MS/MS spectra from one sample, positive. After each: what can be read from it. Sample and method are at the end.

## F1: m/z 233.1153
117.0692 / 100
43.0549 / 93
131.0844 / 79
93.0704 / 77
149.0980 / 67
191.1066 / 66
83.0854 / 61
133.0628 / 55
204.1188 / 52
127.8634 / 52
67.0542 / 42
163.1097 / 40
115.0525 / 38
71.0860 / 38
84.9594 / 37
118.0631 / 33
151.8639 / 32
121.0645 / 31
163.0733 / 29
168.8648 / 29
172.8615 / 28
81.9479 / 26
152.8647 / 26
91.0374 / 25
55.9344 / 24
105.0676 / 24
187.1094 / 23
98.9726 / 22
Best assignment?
Ion formula probably C14H17O3+. The call may need more than this one scan. Some main peaks are unassigned, so the spectrum may be mixed.

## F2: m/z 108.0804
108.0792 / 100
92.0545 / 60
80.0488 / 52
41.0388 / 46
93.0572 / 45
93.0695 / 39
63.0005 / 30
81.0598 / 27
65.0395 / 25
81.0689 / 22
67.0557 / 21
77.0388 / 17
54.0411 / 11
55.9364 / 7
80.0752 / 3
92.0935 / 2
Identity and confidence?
Composition C7H10N+; not identified further.

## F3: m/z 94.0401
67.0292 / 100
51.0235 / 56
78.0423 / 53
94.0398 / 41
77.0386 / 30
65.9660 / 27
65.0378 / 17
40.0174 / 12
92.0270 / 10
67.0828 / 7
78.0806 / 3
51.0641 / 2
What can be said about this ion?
Ion C4H4N3+, likely [M+H]+ of C4H3N3; structure open.

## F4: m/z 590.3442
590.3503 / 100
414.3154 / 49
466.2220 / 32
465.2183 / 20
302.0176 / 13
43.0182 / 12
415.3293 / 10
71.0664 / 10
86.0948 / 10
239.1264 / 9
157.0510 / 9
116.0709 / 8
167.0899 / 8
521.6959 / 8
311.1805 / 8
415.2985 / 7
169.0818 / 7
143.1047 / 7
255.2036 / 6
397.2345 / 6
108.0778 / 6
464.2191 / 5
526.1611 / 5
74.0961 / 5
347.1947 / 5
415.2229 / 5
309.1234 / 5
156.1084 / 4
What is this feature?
Precursor loses C6H8O6 to 414.3154. Fragments with one fitting formula: 116.0709 C5H10NO2+, 74.0961 C4H12N+, 43.0182 C2H3O+. Formula: undetermined. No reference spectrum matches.

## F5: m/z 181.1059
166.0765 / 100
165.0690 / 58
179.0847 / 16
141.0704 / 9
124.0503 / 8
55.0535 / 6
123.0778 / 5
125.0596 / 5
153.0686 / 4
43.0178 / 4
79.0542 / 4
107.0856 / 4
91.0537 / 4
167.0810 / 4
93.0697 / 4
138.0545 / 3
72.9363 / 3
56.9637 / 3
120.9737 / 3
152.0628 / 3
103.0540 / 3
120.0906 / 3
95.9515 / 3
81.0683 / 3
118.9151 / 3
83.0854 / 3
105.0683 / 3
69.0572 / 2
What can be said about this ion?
Formula: undetermined. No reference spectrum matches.

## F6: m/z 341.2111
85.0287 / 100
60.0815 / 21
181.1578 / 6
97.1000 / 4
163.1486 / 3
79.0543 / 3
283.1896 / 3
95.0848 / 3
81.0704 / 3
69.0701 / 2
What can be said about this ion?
Fragments with one fitting formula: 85.0287 C4H5O2+, 60.0815 C3H10N+. Often a marker: 85.0287 (the acylcarnitine marker); isomers are possible. Formula: undetermined. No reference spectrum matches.

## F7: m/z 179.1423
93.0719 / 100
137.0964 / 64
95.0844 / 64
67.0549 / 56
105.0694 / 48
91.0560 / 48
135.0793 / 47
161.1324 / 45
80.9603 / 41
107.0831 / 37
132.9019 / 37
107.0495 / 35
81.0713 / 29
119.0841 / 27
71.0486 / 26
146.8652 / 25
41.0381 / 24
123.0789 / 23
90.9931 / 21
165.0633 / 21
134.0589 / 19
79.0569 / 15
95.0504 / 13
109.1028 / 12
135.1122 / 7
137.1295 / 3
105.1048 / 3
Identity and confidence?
Composition C12H19O+; not identified further.

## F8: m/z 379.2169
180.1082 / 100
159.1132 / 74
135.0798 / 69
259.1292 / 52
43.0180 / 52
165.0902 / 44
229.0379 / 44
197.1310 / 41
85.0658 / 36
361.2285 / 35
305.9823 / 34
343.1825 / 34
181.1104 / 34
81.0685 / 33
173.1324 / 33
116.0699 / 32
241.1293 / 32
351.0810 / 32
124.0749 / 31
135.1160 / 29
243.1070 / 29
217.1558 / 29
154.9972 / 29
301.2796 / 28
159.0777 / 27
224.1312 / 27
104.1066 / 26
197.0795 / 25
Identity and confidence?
Fragments with one fitting formula: 173.1324 C13H17+, 135.1160 C10H15+, 116.0699 C5H10NO2+, 104.1066 C5H14NO+, 43.0180 C2H3O+. Often a marker: 104.1066 (choline); isomers are possible. Formula: undetermined. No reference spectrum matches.

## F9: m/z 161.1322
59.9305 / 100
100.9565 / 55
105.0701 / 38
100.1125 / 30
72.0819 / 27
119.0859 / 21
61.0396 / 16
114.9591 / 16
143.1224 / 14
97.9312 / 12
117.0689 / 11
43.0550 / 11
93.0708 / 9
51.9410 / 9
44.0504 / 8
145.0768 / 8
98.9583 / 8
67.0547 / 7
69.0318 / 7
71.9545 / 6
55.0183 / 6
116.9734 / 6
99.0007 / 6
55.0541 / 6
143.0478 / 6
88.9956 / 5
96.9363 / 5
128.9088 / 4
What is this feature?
Ion formula probably C12H17+. Some main peaks are unassigned, so the spectrum may be mixed.

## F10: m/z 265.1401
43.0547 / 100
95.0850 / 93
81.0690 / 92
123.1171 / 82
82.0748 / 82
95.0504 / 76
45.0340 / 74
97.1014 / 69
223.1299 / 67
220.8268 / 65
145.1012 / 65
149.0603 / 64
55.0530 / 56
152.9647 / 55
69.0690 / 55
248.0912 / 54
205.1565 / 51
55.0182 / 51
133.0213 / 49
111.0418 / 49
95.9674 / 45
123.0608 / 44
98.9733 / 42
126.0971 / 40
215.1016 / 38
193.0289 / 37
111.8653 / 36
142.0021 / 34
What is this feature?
Ion formula probably C13H22NaO4+.

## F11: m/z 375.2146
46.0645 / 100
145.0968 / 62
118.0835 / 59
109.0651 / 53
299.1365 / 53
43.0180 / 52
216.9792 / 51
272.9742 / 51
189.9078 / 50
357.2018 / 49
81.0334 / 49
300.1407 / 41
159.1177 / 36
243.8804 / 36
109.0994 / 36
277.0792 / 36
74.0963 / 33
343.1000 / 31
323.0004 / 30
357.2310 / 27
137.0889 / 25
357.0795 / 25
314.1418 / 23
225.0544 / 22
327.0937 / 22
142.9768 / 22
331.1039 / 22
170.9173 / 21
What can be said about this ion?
Fragments with one fitting formula: 145.0968 C6H13N2O2+, 109.0651 C7H9O+, 81.0334 C5H5O+, 74.0963 C4H12N+, 46.0645 C2H8N+, 43.0180 C2H3O+. Formula: undetermined. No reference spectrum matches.

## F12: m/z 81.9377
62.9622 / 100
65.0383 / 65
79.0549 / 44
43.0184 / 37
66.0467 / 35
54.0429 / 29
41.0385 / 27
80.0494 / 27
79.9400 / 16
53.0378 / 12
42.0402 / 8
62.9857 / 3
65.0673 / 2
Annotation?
Formula: undetermined. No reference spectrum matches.

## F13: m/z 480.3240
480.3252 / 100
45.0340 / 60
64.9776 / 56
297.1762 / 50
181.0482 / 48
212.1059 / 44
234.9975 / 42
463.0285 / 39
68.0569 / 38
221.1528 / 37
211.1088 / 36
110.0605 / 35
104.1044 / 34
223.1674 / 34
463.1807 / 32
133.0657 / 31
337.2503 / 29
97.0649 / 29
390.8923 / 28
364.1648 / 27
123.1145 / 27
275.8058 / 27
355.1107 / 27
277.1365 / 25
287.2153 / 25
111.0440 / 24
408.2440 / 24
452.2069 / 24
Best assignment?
Fragments with one fitting formula: 111.0440 C6H7O2+, 110.0605 C6H8NO+, 97.0649 C6H9O+, 45.0340 C2H5O+. Formula: undetermined. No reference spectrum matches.

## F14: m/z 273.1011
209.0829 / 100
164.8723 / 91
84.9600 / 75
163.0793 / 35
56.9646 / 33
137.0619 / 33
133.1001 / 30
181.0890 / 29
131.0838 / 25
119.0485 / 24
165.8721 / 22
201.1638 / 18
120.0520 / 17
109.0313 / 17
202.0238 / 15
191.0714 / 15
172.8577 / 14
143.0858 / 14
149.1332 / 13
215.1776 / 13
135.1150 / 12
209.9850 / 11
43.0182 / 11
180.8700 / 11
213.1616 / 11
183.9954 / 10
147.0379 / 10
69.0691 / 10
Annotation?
Fragments with one fitting formula: 143.0858 C11H11+, 69.0691 C5H9+, 43.0182 C2H3O+. Formula: undetermined. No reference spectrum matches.

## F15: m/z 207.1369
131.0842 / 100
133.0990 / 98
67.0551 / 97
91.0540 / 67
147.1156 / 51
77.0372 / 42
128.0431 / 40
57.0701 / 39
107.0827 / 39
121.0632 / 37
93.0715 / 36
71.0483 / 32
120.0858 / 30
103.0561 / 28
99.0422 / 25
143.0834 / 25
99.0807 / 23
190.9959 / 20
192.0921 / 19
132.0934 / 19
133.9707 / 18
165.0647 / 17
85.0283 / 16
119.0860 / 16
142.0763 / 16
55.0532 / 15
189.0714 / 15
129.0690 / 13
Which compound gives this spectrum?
Composition C13H19O2+; not identified further.

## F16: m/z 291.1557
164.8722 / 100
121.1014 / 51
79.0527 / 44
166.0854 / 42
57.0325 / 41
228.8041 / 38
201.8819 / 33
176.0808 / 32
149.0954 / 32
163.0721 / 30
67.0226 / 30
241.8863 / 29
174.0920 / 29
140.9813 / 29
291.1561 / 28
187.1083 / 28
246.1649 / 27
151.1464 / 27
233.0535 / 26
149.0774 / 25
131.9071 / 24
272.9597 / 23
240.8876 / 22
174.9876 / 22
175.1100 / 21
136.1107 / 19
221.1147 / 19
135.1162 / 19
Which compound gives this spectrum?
Ion formula probably C15H24NaO4+. Some main peaks are unassigned, so the spectrum may be mixed.

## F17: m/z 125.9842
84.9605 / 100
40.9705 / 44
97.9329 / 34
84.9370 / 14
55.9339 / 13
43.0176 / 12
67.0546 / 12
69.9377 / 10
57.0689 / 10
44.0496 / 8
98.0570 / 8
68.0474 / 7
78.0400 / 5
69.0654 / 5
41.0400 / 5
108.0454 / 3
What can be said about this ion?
Reads as inorganic or metal-containing ion.

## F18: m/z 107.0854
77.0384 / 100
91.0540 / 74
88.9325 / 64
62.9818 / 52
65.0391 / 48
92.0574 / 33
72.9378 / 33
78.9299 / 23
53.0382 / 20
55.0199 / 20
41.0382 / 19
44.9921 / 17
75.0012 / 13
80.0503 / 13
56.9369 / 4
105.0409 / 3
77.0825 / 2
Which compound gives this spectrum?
Ion formula probably C8H11+. The call may need more than this one scan.

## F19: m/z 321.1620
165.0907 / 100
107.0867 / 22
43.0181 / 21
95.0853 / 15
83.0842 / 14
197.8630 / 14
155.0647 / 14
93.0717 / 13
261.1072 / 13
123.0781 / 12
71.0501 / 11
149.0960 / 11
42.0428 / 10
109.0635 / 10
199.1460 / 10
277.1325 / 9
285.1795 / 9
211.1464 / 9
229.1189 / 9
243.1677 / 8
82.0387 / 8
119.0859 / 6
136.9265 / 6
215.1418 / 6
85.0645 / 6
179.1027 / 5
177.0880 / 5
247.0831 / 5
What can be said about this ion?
Ion formula probably C17H25N2O2S+.
Annotated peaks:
- 43.0181 = C2H3O+
- 85.0645 = C5H9O+
- 95.0853 = C7H11+
- 119.0859 = C9H11+
- 149.0960 = C10H13O+
- 165.0907 = C10H13O2+
- 215.1418 = C15H19O+

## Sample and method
Species: Homo sapiens
Mass spectrometer: 6545 Q-TOF LC/MS
Study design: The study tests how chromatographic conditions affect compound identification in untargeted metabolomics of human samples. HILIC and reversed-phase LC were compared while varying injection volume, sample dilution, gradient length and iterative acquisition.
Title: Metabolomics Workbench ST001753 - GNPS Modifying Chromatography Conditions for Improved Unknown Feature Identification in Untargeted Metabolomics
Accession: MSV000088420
